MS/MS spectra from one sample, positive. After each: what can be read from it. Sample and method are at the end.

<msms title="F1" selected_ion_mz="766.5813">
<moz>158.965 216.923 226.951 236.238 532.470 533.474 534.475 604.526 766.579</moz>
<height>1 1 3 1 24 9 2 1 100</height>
<label>"" "" "" "C16H30N+" "C32H63NNaO3+" "" "" "" "C42H81NNaO9+ precursor"</label>
</msms>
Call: A weak lead: HexCer 36:1;O3, C42H81NO9, [M+Na]+. Another ion of the same compound would help confirm this. Retention time: 10.4 min.

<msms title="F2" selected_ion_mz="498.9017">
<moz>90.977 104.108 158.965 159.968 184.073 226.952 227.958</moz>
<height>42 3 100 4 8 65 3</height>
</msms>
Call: Likely inorganic or metal-containing ion. Retention time: 12.5 min.

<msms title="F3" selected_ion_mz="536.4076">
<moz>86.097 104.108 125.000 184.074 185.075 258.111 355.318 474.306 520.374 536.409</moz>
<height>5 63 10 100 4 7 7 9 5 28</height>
<label>"C5H12N+" "C5H14NO+" "C2H6O4P+" "C5H15NO4P+" "" "C8H21NO6P+" "" "" "" "C28H59NO6P+ precursor"</label>
</msms>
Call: A weak lead: LPC O-20:1, C28H58NO6P, [M+H]+. Retention time: 7.6 min.

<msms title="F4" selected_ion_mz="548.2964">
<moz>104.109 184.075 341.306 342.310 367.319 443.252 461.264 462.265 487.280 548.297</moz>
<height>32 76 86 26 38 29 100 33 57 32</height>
<label>"" "" "C21H41O3+" "" "C21H44NaO3+" "" "" "" "C23H45NaO7P+ (loss of CH3NO2)" "C24H48NNaO9P+ precursor"</label>
</msms>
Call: Composition C24H48NNaO9P+; not identified further. Retention time: 7.5 min.

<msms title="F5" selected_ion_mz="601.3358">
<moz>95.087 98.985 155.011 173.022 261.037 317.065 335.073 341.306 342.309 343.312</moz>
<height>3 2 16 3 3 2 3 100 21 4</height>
<label>"" "" "C3H8O5P+" "" "" "" "" "C21H41O3+" "" ""</label>
</msms>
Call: Probably LPI 18:0, C27H53O12P, as [M+H]+. Retention time: 7.7 min.

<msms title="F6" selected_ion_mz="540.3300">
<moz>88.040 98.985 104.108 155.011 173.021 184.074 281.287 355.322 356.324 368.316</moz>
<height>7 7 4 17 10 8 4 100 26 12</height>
<label>"C3H6NO2+" "H4O4P+" "C5H14NO+" "C3H8O5P+" "C3H10O6P+" "C5H15NO4P+" "" "C22H43O3+" "" "C22H42NO3+"</label>
</msms>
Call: Probably LPS 19:0, C25H50NO9P, as [M+H]+. Retention time: 7.7 min.

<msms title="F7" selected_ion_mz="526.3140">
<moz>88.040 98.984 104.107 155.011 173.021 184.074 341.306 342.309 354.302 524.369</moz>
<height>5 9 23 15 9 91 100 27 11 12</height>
<label>"C3H6NO2+" "H4O4P+" "C5H14NO+" "C3H8O5P+" "C3H10O6P+" "C5H15NO4P+" "C21H41O3+" "" "C21H40NO3+" ""</label>
</msms>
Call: A weak lead: LPS 18:0, C24H48NO9P, [M+H]+. Retention time: 7.6 min.

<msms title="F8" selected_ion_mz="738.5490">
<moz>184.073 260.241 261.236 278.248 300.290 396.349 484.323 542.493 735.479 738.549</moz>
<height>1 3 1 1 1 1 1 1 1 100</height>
<label>"C5H15NO4P+" "" "" "C18H32NO+" "C18H38NO2+" "C24H46NO3+" "C26H47NO5P+" "" "" "C42H77NO7P+ precursor"</label>
</msms>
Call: Tentative composition C42H77NO7P+. A better scan would help confirm this. Retention time: 9.7 min.

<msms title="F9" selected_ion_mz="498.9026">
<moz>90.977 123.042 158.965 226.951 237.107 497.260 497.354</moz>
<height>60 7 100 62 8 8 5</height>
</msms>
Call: Probably not a sample metabolite as such: salt cluster ion, C7H3O10F6Na6+. Retention time: 11.9 min.

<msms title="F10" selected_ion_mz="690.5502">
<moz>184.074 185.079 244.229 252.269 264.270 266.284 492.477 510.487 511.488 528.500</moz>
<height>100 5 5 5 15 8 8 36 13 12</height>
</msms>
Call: Neutral losses: C6H10O5 to 528.500, C6H12O6 to 510.487. Retention time: 9.4 min.

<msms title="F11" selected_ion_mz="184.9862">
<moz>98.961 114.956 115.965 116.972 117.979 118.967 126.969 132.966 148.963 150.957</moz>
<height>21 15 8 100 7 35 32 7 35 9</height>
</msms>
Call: Likely inorganic or metal-containing ion. Retention time: 12.5 min.

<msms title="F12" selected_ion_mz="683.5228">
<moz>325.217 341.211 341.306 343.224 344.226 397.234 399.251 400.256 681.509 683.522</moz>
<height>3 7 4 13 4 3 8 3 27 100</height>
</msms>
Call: Formula candidates: C38H71N2O8+, score 0.23. Retention time: 10.9 min.

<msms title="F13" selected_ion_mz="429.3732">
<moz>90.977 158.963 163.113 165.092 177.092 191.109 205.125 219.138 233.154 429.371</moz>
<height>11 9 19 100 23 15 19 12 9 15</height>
<label>"" "" "C11H15O+" "C10H13O2+" "C11H13O2+" "" "" "C14H19O2+" "C15H21O2+" "C29H49O2+ precursor"</label>
</msms>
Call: C29H49O2+; most likely C29H48O2 as [M+H]+. No structure assigned. Retention time: 10.3 min.
Ranked candidates for C29H48O2 [M+H]+: C=C(C)CCCC(C)CCCC(C)CCCC1(C)CCc2c(C)c(O)c(C)c(C)c2O1, p=30%; C=C(C)C(CCC(C)CCCC(C)C)CCC1(C)CCc2c(C)c(O)c(C)c(C)c2O1, p=3%; none of these, p=67%

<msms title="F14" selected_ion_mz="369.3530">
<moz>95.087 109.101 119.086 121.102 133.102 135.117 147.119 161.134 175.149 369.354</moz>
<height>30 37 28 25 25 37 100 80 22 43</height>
<label>"C7H11+" "C8H13+" "C9H11+" "C9H13+" "C10H13+" "C10H15+" "" "C12H17+" "C13H19+" "C27H45+ precursor"</label>
</msms>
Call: Composition C27H45+; not identified further. Retention time: 10.8 min.

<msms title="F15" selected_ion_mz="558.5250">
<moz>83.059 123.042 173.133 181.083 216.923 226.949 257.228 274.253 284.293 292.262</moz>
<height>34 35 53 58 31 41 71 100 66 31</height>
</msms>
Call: Tentative composition C37H68NO2+. Retention time: 11.2 min.

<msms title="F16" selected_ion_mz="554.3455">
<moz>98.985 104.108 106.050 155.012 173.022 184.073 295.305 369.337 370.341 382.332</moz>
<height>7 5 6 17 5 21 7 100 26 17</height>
<label>"H4O4P+" "C5H14NO+" "C3H8NO3+" "C3H8O5P+" "C3H10O6P+" "C5H15NO4P+" "" "C23H45O3+" "" "C23H44NO3+"</label>
</msms>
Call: Probably LPS 20:0, C26H52NO9P, as [M+H]+. Retention time: 8.2 min.

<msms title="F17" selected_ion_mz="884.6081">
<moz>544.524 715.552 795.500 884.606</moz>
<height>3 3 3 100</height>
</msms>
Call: A weak lead: Hex2Cer 34:1;O2, C46H87NO13, [M+Na]+. Another ion of the same compound would help confirm this. Retention time: 9.6 min.

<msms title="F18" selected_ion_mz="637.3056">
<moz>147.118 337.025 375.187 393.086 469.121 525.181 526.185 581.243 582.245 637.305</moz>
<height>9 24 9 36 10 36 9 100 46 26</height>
<label>"C11H15+" "C11H15O8P2+" "C18H33O4P2+" "C15H23O8P2+" "C21H27O8P2+" "C25H35O8P2+" "" "C29H43O8P2+ (loss of C4H8)" "" "C33H51O8P2+ precursor"</label>
</msms>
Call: Tentative composition C33H51O8P2+. Retention time: 8.3 min.
Ranked candidates for C33H50O8P2 [M+H]+: CC(C)(C)c1ccc(OP2(=O)OCC3(CO2)COP(=O)(Oc2ccc(C(C)(C)C)cc2C(C)(C)C)OC3)c(C(C)(C)C)c1, p=47%; none of these, p=53%

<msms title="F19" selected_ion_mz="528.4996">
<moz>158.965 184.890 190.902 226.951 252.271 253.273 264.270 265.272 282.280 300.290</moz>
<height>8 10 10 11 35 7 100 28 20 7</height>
<label>"" "" "" "" "C17H34N+" "" "C18H34N+" "" "C18H36NO+" "C18H38NO2+"</label>
</msms>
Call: A weak lead: Cer 32:0;O3, C32H65NO4, [M+H]+. A better scan would help confirm this. Retention time: 9.9 min.

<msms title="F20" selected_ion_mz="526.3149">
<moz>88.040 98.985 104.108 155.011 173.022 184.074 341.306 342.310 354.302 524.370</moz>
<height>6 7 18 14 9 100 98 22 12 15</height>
<label>"C3H6NO2+" "H4O4P+" "C5H14NO+" "C3H8O5P+" "C3H10O6P+" "C5H15NO4P+" "C21H41O3+" "" "C21H40NO3+" ""</label>
</msms>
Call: A weak lead: LPS 18:0, C24H48NO9P, [M+H]+. Retention time: 7.6 min.

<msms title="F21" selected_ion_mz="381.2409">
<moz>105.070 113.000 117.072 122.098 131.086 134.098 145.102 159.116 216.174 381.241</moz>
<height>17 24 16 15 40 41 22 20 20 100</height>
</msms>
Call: Small ions: 145.102 C11H13+, 134.098 C9H12N+, 131.086 C10H11+, 122.098 C8H12N+, 105.070 C8H9+. Retention time: 7.5 min.

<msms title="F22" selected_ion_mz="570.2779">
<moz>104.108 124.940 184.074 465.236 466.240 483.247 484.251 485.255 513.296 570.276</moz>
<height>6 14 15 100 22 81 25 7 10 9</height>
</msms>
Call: Formula candidates: C26H46NNaO9P+, score 0.09. Small ions: 104.108 C5H14NO+. Retention time: 7.4 min.

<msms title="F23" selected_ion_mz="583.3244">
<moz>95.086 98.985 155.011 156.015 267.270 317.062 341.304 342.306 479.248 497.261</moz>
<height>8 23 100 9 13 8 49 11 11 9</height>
<label>"C7H11+" "H4O4P+" "C3H8O5P+" "" "C18H35O+" "" "" "" "" ""</label>
</msms>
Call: Probably LPI 18:0, C27H53O12P, as [M+H-H2O]+. Retention time: 7.7 min.

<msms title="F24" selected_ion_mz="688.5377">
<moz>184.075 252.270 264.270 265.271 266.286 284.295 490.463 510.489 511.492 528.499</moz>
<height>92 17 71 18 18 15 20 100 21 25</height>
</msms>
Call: Formula candidates: C38H74NO9+, score 0.49. Retention time: 9.3 min.

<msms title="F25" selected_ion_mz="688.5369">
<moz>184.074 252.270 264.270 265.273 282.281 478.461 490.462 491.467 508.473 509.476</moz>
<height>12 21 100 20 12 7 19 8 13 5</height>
<label>"C9H12O4+•" "C17H34N+" "C18H34N+" "" "C18H36NO+" "" "C32H60NO2+" "" "C32H62NO3+" ""</label>
</msms>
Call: A weak lead: HexCer 32:1;O3, C38H73NO9, [M+H]+. Retention time: 9.1 min.

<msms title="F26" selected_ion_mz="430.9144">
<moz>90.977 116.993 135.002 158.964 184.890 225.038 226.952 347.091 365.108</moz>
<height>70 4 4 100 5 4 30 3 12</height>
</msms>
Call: Probably not a sample metabolite as such: salt cluster ion, C6H6O12Na7+. Retention time: 12.4 min.

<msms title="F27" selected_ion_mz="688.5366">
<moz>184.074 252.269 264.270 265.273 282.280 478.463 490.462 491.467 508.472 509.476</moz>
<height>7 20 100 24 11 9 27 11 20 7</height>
<label>"" "C17H34N+" "C18H34N+" "" "C18H36NO+" "C31H60NO2+" "C32H60NO2+" "" "C32H62NO3+" ""</label>
</msms>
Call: A weak lead: HexCer 32:1;O3, C38H73NO9, [M+H]+. Retention time: 9.1 min.

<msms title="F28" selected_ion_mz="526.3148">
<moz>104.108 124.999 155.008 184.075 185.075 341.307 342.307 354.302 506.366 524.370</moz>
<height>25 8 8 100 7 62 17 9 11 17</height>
<label>"C5H14NO+" "" "" "C5H15NO4P+" "" "C21H41O3+" "" "C21H40NO3+" "" ""</label>
</msms>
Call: A weak lead: LPS 18:0, C24H48NO9P, [M+H]+. Retention time: 8.2 min.

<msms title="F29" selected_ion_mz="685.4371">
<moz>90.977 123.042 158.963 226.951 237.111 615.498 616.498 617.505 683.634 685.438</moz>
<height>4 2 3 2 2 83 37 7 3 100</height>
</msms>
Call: Tentative composition C42H63NaO4P+. Another ion of the same compound would help confirm this. Some main peaks are unassigned, so the spectrum may be mixed. Retention time: 11.6 min.

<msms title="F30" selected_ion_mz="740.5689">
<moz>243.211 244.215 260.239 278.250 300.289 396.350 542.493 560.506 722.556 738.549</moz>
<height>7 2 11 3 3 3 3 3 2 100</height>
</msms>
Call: Composition C42H78NO9+; not identified further. Retention time: 9.7 min.

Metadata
Source: Kyphosus
Instrument: maXis
Material: gut digesta
Gut section: pyloric caeca
Extract: 50% MeOH/H2O
Method: polar C18, ESI positive, DDA, maXis HD
Data set: Fishgut Samples from Kona June 2019
Keywords: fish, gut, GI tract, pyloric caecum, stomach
